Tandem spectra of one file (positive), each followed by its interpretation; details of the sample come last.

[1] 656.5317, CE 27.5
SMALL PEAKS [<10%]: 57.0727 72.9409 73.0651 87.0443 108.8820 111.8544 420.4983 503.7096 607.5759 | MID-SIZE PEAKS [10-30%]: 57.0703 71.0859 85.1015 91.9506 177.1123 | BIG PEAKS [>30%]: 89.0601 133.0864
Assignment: [M+NH4]+ of C34H70O10; a weak lead is CCCCCCCCCCCCCCCCOCCOCCOCCOCCOCCOCCOCCOCCOCCO or something close to it. Class: Organooxygen compounds. (p = 0.69). tR 4.7 min.
Ranked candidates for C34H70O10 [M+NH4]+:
  CCCCCCCCCCCCCCCCOCCOCCOCCOCCOCCOCCOCCOCCOCCO 0.69
  other 0.31
Annotated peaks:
  m/z 57.0703 C4H9+
  m/z 71.0859 C5H11+
  m/z 73.0651 C4H9O+
  m/z 85.1015 C6H13+
  m/z 87.0443 C4H7O2+

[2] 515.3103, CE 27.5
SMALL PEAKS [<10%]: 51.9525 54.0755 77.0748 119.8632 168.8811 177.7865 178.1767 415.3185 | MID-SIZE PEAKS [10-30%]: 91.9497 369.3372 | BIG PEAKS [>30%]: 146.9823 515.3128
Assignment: Ranked ion formulas (unconfirmed): C25H49NaO7P+ (42% of fragment height). tR 4.8 min.

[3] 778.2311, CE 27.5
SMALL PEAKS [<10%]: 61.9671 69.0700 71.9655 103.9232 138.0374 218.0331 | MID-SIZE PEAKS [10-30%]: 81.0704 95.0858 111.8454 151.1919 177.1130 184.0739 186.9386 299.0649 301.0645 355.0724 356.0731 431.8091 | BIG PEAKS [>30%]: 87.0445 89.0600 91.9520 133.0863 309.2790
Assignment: Small ions: 95.0858 C7H11+, 89.0600 C4H9O2+, 87.0445 C4H7O2+, 81.0704 C6H9+, 69.0700 C5H9+. Commonly read as 89.0600 (polyethylene glycol unit), though other structures fit. The spectrum may be mixed. tR 5.6 min.

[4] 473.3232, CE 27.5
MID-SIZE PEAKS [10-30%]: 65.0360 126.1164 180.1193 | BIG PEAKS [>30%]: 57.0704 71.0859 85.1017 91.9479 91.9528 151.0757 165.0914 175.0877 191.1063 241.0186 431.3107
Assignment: Small ions: 85.1017 C6H13+, 71.0859 C5H11+, 57.0704 C4H9+. tR 5.7 min.

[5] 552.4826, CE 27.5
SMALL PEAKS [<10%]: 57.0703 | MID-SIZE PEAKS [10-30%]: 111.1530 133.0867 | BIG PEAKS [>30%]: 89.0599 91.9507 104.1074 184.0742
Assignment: Small ions: 104.1074 C5H14NO+, 89.0599 C4H9O2+, 57.0703 C4H9+. Commonly read as 104.1074 (choline), 89.0599 (polyethylene glycol unit), though other structures fit. tR 6.0 min.

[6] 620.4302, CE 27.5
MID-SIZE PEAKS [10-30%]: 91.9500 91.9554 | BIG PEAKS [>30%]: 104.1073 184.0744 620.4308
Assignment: A weak lead: PC 24:1, C32H62NO8P, [M+H]+. A better scan would help confirm this. (p = 0.66). tR 6.6 min.
Annotated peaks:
  m/z 104.1073 C5H14NO+
  m/z 184.0744 C5H15NO4P+
  m/z 620.4308 C32H63NO8P+ precursor

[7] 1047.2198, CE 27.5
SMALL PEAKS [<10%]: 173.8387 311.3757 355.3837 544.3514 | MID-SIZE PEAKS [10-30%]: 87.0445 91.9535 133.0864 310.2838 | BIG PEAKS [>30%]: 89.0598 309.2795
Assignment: Small ions: 89.0598 C4H9O2+, 87.0445 C4H7O2+. Commonly read as 89.0598 (polyethylene glycol unit), though other structures fit. The spectrum may be mixed. tR 7.4 min.

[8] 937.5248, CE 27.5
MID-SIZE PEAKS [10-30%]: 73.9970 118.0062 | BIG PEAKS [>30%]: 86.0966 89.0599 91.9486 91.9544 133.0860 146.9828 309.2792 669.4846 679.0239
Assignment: Small ions: 89.0599 C4H9O2+, 86.0966 C5H12N+. Commonly read as 89.0599 (polyethylene glycol unit), 86.0966 (leucine or isoleucine immonium), though other structures fit. tR 7.5 min.

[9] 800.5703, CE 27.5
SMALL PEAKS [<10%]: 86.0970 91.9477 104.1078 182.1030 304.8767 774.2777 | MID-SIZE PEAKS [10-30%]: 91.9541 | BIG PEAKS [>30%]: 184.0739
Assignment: Likely the lipid PC 36:4;O (C44H80NO9P, [M+H]+). The selected precursor is its M+2 isotope peak. (p = 0.76). tR 8.0 min.

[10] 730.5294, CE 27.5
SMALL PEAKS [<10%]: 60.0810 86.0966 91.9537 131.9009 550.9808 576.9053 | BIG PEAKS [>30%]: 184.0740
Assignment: Best ion formula, uncertain: C38H76NNaO8P+. The selected precursor is its M+2 isotope peak. (p = 0.59). tR 8.5 min.

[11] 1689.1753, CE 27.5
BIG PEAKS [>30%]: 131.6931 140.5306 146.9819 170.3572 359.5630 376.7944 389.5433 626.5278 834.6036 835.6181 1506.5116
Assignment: Best ion formula, uncertain: C94H168N3O18P2+. This ion alone may not settle the call. Some main peaks are unassigned, so the spectrum may be mixed. tR 12.1 min.

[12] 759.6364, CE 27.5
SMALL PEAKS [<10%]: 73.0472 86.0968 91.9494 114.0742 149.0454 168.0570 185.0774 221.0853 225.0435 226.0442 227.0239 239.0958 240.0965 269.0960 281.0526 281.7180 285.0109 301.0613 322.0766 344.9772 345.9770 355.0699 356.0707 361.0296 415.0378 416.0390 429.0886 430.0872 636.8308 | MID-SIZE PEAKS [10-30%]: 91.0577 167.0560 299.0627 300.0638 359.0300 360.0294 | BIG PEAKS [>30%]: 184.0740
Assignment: Likely the lipid SM 38:1;O2 (C43H87N2O6P, [M+H]+). (p = 0.77) The spectrum may be mixed. tR 12.5 min.
Annotated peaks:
  m/z 86.0968 C5H12N+
  m/z 184.0740 C5H15NO4P+

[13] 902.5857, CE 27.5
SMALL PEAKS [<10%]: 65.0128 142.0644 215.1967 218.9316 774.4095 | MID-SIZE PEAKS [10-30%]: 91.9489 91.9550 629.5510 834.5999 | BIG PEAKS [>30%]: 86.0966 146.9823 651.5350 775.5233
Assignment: Best ion formula, uncertain: C49H86NNaO10P+. This ion alone may not settle the call. (p = 0.72). tR 12.8 min.
Annotated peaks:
  m/z 86.0966 C5H12N+
  m/z 142.0644 C3H13NO3P+
  m/z 146.9823 C2H5NaO4P+
  m/z 218.9316 C3HNaO8P+

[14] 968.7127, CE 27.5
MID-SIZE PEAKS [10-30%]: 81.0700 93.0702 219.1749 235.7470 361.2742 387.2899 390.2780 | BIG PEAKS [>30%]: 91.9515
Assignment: Small ions: 93.0702 C7H9+, 81.0700 C6H9+. tR 13.6 min.

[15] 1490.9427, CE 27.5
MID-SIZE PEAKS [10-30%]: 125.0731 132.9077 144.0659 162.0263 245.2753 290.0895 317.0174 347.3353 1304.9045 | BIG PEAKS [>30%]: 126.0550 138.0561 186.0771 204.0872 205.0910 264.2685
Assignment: Small ions: 144.0659 C6H10NO3+, 138.0561 C7H8NO2+. tR 14.0 min.

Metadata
Acquired on: Thermo Q Exactive Orbitrap
Run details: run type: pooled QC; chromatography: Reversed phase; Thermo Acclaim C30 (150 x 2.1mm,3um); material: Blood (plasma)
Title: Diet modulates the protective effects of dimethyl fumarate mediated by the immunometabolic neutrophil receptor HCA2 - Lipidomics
